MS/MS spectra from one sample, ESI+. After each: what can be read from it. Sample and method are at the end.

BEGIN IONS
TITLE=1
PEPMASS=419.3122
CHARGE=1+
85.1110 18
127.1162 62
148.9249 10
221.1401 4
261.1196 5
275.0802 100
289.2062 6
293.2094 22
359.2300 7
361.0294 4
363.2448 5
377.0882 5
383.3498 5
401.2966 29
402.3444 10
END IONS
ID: Best ion formula, uncertain: C26H43O4+. Much of the strong signal is not assigned to this ion. Eluted at 4835 s.

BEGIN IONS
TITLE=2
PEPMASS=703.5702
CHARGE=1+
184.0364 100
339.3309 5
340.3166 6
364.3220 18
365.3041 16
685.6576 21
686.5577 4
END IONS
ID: Candidate ion formulas, none certain: C39H80N2O6P+ 0.20. Eluted at 4847 s.

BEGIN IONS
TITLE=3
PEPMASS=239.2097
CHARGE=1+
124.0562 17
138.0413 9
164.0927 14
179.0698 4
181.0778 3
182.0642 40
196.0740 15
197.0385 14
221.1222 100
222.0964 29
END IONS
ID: Composition C14H27N2O+; not identified further. A better scan would help confirm this. Much of the strong signal is not assigned to this ion. Eluted at 4853 s.

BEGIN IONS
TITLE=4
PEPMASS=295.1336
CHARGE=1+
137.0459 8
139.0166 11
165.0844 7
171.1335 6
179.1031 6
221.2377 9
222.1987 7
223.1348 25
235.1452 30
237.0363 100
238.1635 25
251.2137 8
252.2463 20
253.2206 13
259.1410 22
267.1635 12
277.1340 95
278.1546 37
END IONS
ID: Likely siloxane background ion. A better scan would help confirm this. Confidence 0.93. Eluted at 4853 s.

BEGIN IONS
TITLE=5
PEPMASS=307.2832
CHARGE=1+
98.0959 43 C6H12N+
112.1117 4
138.1269 100 C9H16N+
139.1221 5 C8H15N2+
153.1376 36 C9H17N2+
155.1534 4 C9H19N2+
178.1579 84 C12H20N+
179.1532 6 C11H19N2+
193.1685 16 C12H21N2+
195.1842 5 C12H23N2+
210.1949 5 C12H24N3+ (loss of C6H11N)
218.1890 4 C15H24N+ (loss of C3H11N3)
235.2151 12 C15H27N2+ (loss of C3H8N2)
250.2262 51 C15H28N3+ (loss of C3H7N)
290.2576 9 C18H32N3+ (loss of NH3)
END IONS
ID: [M+H]+ of C18H34N4; a weak lead is CCC1CC(=NN=C2CC(C)(C)NC(C)(C)C2)CC(C)(C)N1 or something close to it. Confidence 0.51. Eluted at 4865 s.
Chance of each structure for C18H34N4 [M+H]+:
  0.22 CC1(C)CC(=NN=C2CC(C)(C)NC(C)(C)C2)CC(C)(C)N1
  0.09 CCC1CC(=NN=C2CC(C)(C)NC(C)(C)C2)CC(C)(C)N1
  0.69 other

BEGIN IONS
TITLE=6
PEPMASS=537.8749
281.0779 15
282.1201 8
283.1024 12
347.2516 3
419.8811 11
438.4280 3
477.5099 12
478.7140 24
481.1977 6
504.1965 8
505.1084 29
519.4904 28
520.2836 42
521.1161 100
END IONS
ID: Likely inorganic or metal-containing ion. A better scan would help confirm this. Confidence 0.78. Eluted at 4870 s.

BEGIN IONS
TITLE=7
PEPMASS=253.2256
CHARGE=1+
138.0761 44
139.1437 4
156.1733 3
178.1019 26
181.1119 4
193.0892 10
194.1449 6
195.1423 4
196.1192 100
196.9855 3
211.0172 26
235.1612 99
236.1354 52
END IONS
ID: Composition C15H29N2O+; not identified further. A better scan would help confirm this. Much of the strong signal is not assigned to this ion. Eluted at 4883 s.

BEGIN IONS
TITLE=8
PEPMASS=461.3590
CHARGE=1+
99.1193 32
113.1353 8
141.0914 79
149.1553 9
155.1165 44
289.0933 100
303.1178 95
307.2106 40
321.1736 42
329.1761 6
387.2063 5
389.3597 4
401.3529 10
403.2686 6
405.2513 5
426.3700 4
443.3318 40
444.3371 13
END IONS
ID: Best ion formula, uncertain: C29H49O4+. A better scan would help confirm this. Much of the strong signal is not assigned to this ion. Eluted at 4887 s.

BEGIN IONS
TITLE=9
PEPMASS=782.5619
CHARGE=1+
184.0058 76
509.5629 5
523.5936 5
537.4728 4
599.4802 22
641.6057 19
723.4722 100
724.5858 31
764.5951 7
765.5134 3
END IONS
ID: Best ion formula, uncertain: C44H81NO8P+. Eluted at 4889 s.

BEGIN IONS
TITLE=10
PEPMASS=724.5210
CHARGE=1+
361.2751 29 C26H35N+•
364.2133 100 C21H33O3P+•
364.8472 6
681.5483 4
706.5502 19
END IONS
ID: Composition C41H75NO7P+; not identified further. Likely class: Glycerophospholipids. A better scan would help confirm this. Confidence 0.98. Eluted at 4903 s.

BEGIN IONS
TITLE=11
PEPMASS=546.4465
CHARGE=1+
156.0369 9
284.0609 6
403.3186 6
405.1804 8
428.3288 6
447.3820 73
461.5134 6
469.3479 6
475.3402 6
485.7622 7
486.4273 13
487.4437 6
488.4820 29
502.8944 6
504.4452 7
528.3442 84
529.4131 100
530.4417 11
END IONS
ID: Best ion formula, uncertain: C34H60NO4+. A better scan would help confirm this. Eluted at 4908 s.

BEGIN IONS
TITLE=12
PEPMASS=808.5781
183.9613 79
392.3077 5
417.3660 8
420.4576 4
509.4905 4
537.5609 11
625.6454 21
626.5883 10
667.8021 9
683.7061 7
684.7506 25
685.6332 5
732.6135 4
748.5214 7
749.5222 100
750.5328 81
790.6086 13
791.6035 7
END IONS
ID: Best ion formula, uncertain: C44H84NNaO8P+. This ion alone may not settle the call. Much of the strong signal is not assigned to this ion. Eluted at 4928 s.

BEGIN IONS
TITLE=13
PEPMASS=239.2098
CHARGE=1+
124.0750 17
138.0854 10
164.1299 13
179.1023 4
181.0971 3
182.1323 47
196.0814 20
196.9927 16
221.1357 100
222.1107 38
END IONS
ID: Composition C14H27N2O+; not identified further. A better scan would help confirm this. Much of the strong signal is not assigned to this ion. Eluted at 4930 s.

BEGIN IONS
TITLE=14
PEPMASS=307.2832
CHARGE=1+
98.0960 41 C6H12N+
112.1115 3
138.1270 100 C9H16N+
139.1221 5 C8H15N2+
153.1377 36 C9H17N2+
155.1532 4
178.1580 82 C12H20N+
179.1531 6 C11H19N2+
193.1686 13 C12H21N2+
195.1842 6 C12H23N2+
210.1954 5 C12H24N3+ (loss of C6H11N)
218.1892 4 C15H24N+ (loss of C3H11N3)
235.2154 11 C15H27N2+ (loss of C3H8N2)
250.2264 49 C15H28N3+ (loss of C3H7N)
290.2577 9 C18H32N3+ (loss of NH3)
END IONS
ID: [M+H]+ of C18H34N4; a weak lead is CCC1CC(=NN=C2CC(C)(C)NC(C)(C)C2)CC(C)(C)N1 or something close to it. Confidence 0.51. Eluted at 4931 s.
Chance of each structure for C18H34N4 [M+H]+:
  0.22 CC1(C)CC(=NN=C2CC(C)(C)NC(C)(C)C2)CC(C)(C)N1
  0.09 CCC1CC(=NN=C2CC(C)(C)NC(C)(C)C2)CC(C)(C)N1
  0.69 other

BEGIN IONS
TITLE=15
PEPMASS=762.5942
184.0419 100
184.9987 9 C7H6O4P+
185.9943 4 C6H5NO4P+
378.3362 3
621.5375 15
663.4481 42
719.4514 7
744.6654 8
745.6360 4
END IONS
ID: Best ion formula, uncertain: C42H85NO8P+. Confidence 0.80. Eluted at 4933 s.

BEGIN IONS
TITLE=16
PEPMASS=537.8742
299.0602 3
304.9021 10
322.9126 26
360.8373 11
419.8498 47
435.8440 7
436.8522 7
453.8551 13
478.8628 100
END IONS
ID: Likely inorganic or metal-containing ion. Confidence 0.80. Eluted at 4937 s.

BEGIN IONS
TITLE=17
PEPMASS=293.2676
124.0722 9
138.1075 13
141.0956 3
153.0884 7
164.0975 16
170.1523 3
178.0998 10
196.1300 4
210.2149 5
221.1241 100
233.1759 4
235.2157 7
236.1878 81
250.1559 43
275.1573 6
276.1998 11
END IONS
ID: Composition C17H33N4+; not identified further. A better scan would help confirm this. Much of the strong signal is not assigned to this ion. Eluted at 4946 s.

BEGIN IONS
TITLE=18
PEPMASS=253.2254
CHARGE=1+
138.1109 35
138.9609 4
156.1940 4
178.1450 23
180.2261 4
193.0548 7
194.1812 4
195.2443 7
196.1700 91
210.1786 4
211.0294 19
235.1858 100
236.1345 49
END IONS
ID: Composition C15H29N2O+; not identified further. A better scan would help confirm this. Much of the strong signal is not assigned to this ion. Eluted at 4948 s.

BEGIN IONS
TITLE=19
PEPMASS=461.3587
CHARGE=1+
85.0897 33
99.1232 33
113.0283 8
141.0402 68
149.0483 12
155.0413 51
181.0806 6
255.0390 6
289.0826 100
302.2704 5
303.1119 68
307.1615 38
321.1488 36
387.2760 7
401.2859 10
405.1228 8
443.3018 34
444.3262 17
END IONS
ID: Best ion formula, uncertain: C29H49O4+. A better scan would help confirm this. Much of the strong signal is not assigned to this ion. Eluted at 4950 s.

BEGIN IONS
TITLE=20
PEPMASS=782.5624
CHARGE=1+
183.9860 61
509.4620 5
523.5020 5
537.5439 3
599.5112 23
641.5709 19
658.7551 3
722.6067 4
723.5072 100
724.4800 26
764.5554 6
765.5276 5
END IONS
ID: Best ion formula, uncertain: C44H81NO8P+. Much of the strong signal is not assigned to this ion. Eluted at 4955 s.

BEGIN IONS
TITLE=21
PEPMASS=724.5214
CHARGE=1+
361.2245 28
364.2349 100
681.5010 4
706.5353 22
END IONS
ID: Composition C41H75NO7P+; not identified further. A better scan would help confirm this. Confidence 0.98. Eluted at 4964 s.

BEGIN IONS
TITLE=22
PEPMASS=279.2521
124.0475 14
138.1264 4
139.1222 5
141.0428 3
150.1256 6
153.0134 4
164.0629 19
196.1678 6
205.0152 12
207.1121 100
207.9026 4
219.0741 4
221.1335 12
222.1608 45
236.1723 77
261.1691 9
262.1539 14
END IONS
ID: Best ion formula, uncertain: C16H31N4+. A better scan would help confirm this. Much of the strong signal is not assigned to this ion. Eluted at 4965 s.

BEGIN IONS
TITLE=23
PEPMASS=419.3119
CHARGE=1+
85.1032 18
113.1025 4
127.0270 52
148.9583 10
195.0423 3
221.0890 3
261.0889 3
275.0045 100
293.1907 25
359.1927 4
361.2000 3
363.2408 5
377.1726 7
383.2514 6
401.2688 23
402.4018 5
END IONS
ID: Best ion formula, uncertain: C26H43O4+. Much of the strong signal is not assigned to this ion. Eluted at 4976 s.

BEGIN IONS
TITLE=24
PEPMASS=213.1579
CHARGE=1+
96.0803 11 C6H10N+
98.0959 44 C6H12N+
99.0799 13 C6H11O+
101.0955 3
112.1114 26 C7H14N+
113.1067 12 C6H13N2+
114.0908 3
138.1268 10 C9H16N+ (loss of C2H5NO2)
141.1264 4 C9H17O+ (loss of C2H4N2O)
153.1375 100 C9H17N2+ (loss of C2H4O2)
213.1578 26 C11H21N2O2+ precursor
END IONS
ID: Likely formula C11H20N2O2 ([M+H]+, ion C11H21N2O2+). Confidence 0.90. Eluted at 4976 s.

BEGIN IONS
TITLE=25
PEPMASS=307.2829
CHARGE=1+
98.0960 42 C6H12N+
112.1114 3
121.0277 3
138.1269 100 C9H16N+
139.1222 5 C8H15N2+
153.1376 38 C9H17N2+
155.1532 4 C9H19N2+
178.1579 83 C12H20N+
179.1530 6 C11H19N2+
193.1686 15 C12H21N2+
195.1844 6 C12H23N2+
210.1952 4 C12H24N3+ (loss of C6H11N)
218.1889 5 C15H24N+ (loss of C3H11N3)
235.2154 11 C15H27N2+ (loss of C3H8N2)
247.1794 3
250.2262 51 C15H28N3+ (loss of C3H7N)
290.2575 10 C18H32N3+ (loss of NH3)
END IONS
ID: [M+H]+ of C18H34N4; a weak lead is CCC1CC(=NN=C2CC(C)(C)NC(C)(C)C2)CC(C)(C)N1 or something close to it. Confidence 0.51. Eluted at 4991 s.
Chance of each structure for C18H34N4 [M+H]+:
  0.22 CC1(C)CC(=NN=C2CC(C)(C)NC(C)(C)C2)CC(C)(C)N1
  0.09 CCC1CC(=NN=C2CC(C)(C)NC(C)(C)C2)CC(C)(C)N1
  0.69 other

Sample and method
Organism: Mus musculus
Method: LC-MS/MS lipidomics, HSS T3 column, Velos Orbitrap, positive mode
Strain: C57BL/6J
Material: lung
Title: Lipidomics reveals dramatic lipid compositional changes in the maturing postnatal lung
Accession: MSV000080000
